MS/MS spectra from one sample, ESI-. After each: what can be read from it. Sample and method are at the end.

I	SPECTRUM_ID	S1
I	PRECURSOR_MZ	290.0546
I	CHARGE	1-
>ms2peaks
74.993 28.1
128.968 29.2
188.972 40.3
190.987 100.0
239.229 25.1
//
Reads as inorganic or metal-containing ion. RT = 384 s Collision energy 40.

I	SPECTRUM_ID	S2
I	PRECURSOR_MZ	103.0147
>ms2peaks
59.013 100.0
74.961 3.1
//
Best ion formula, uncertain: C2H3N2O3-. Another ion of the same compound would help confirm this. The spectrum may be mixed. RT = 395 s Collision energy 40.

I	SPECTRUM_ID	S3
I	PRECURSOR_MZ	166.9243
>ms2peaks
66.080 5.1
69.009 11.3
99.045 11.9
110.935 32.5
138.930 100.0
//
Precursor loses CO to 138.930. RT = 440 s Collision energy 40.

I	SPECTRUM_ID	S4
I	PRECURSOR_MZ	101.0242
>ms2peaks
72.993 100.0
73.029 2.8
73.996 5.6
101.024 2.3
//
Best ion formula, uncertain: C4H5O3-. The spectrum may be mixed. RT = 330 s Collision energy 40.
Annotated peaks: 72.993 C2HO3-; 101.024 precursor

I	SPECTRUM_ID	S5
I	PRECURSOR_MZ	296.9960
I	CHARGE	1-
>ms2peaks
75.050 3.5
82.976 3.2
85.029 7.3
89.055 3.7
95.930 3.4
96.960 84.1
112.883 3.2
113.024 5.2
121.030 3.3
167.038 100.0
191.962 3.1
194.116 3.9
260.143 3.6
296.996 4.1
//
Unknown. RT = 470 s Collision energy 40.

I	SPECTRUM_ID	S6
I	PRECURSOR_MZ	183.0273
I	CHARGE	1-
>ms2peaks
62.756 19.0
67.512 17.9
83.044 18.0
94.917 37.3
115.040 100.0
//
Best ion formula, uncertain: C6H8NaO5-. Another ion of the same compound would help confirm this. RT = 185 s Collision energy 40.
Annotated peaks: 115.040 C5H7O3-

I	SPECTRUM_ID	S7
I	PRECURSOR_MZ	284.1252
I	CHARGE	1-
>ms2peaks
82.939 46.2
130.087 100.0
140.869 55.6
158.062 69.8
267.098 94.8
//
Best ion formula, uncertain: C12H18N3O5-. RT = 460 s Collision energy 40.
Annotated peaks: 130.087 C6H12NO2-; 158.062 C10H8NO-; 267.098 C12H15N2O5-

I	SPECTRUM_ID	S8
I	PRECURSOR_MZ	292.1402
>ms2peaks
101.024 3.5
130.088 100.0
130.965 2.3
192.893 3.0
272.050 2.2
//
Likely formula C12H23NO7 ([M-H]-, ion C12H22NO7-). RT = 164 s Collision energy 40.
Annotated peaks: 130.088 C6H12NO2-

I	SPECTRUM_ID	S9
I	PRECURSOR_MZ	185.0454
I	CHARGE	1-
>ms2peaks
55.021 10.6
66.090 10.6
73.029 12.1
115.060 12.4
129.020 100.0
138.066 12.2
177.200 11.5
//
Best ion formula, uncertain: C8H9O5-. RT = 453 s Collision energy 40.
Annotated peaks: 73.029 C3H5O2-; 129.020 C5H5O4-
Chance of each structure for C8H10O5 [M-H]-: 0.20 (5-ethyl-2-oxo-1,3-dioxol-4-yl) propanoate, CCC(=O)Oc1oc(=O)oc1CC; 0.07 (3,4-dihydroxy-5-methylfuran-2-yl) propanoate, CCC(=O)Oc1oc(C)c(O)c1O; 0.03 3-(1-hydroxyprop-2-enoxycarbonyl)but-3-enoic acid, C=CC(O)OC(=O)C(=C)CC(=O)O; 0.70 something else

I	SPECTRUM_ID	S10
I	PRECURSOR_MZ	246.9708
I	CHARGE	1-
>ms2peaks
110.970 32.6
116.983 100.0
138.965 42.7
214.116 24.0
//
Reads as inorganic or metal-containing ion. RT = 316 s Collision energy 40.

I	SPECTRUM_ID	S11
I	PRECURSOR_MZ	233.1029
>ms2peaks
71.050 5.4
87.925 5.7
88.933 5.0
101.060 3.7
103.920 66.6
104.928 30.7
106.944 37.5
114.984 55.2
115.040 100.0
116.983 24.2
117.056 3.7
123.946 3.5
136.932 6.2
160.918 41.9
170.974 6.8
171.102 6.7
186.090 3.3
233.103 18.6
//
Best ion formula, uncertain: C10H17O6-. Much of the strong signal is not assigned to this ion. The spectrum may be mixed. RT = 182 s Collision energy 40.

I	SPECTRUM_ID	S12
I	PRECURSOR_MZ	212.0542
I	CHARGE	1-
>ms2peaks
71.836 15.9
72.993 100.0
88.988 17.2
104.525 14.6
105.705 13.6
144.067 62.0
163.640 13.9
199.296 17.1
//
Likely formula C6H11NO3 ([M-H+HCOONa]-, ion C7H11NNaO5-). Another ion of the same compound would help confirm this. The spectrum may be mixed. RT = 407 s Collision energy 40.
Annotated peaks: 72.993 C2HO3-; 88.988 C2HO4-; 144.067 C6H10NO3-

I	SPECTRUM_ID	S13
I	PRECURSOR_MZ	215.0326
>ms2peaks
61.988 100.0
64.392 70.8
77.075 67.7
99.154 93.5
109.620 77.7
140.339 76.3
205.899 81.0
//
Best ion formula, uncertain: C5H12O7P-. Much of the strong signal is not assigned to this ion. RT = 153 s Collision energy 40.

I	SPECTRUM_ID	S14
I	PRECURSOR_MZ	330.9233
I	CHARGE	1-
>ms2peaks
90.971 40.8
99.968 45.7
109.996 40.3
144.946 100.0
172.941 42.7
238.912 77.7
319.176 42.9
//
Reads as inorganic or metal-containing ion. RT = 362 s Collision energy 40.

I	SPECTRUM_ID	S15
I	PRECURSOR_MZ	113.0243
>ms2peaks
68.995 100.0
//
Likely formula C5H6O3 ([M-H]-, ion C5H5O3-). Much of the strong signal is not assigned to this ion. The spectrum may be mixed. RT = 287 s Collision energy 40.

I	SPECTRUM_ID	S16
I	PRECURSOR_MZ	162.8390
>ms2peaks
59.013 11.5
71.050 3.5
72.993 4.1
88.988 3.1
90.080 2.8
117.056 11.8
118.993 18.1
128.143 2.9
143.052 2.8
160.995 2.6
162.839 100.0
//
Not annotated. RT = 359 s Collision energy 40.

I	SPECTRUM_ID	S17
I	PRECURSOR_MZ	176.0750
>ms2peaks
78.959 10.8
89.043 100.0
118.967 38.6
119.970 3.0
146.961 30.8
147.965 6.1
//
Best ion formula, uncertain: C7H14NO2S-. RT = 429 s Collision energy 40.
Annotated peaks: 89.043 C4H9S-

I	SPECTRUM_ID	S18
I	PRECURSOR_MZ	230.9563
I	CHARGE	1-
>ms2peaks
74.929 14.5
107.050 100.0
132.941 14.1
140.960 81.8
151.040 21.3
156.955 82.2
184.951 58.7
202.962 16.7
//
Reads as inorganic or metal-containing ion. The spectrum may be mixed. RT = 447 s Collision energy 40.

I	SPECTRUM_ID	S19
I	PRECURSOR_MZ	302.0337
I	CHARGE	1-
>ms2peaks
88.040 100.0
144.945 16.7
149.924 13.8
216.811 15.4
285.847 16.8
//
Reads as inorganic or metal-containing ion. RT = 443 s Collision energy 40.

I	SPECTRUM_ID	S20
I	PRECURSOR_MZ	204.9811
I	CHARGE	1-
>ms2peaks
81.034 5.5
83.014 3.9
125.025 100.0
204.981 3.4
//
Likely formula C6H6O6S ([M-H]-, ion C6H5O6S-). RT = 430 s Collision energy 40.
Annotated peaks: 81.034 C5H5O-; 125.025 C6H5O3-; 204.981 precursor

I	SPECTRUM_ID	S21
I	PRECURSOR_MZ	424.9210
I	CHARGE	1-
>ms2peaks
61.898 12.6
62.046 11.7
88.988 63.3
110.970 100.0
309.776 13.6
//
Reads as inorganic or metal-containing ion. RT = 249 s Collision energy 40.

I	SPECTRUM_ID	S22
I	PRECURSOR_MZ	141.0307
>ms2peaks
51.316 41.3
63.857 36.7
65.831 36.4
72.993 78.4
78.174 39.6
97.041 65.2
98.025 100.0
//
Ion formula C5H5N2O3-; adduct and structure open. RT = 436 s Collision energy 40.
Annotated peaks: 72.993 C2HO3-; 97.041 C4H5N2O-; 98.025 C4H4NO2-

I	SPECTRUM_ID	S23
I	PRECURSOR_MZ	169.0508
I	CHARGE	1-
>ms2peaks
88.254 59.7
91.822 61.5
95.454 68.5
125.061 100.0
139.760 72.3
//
Best ion formula, uncertain: C8H9O4-. Another ion of the same compound would help confirm this. Much of the strong signal is not assigned to this ion. The spectrum may be mixed. RT = 455 s Collision energy 40.

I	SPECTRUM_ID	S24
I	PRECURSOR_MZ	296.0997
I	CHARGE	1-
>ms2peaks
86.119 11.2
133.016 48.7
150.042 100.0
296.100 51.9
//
Likely formula C11H15N5O5 ([M-H]-, ion C11H14N5O5-). RT = 404 s Collision energy 40.
Annotated peaks: 150.042 C5H4N5O-; 296.100 precursor
Chance of each structure for C11H15N5O5 [M-H]-: 0.32 2-O-Methylguanosine, COC1C(O)C(CO)OC1n1cnc2c(=O)[nH]c(N)nc21; 0.04 CC1(O)C(O)C(CO)OC1n1cnc2c(=O)[nH]c(N)nc21; 0.03 Nc1nc2c(ncn2C2OC(CO)C(CO)C2O)c(=O)[nH]1; 0.03 CC1(O)C(CO)OC(n2cnc3c(=O)[nH]c(N)nc32)C1O; 0.58 something else

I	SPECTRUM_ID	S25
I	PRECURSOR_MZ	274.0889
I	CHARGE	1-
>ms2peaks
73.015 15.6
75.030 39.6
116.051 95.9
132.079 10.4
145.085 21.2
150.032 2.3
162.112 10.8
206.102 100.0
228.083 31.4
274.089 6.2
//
Precursor loses CH2O2 to 228.083. RT = 458 s Collision energy 40.

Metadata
Sample origin: Canis lupus familiaris
MS platform: Thermo Q Exactive Orbitrap
Material: serum
Sample: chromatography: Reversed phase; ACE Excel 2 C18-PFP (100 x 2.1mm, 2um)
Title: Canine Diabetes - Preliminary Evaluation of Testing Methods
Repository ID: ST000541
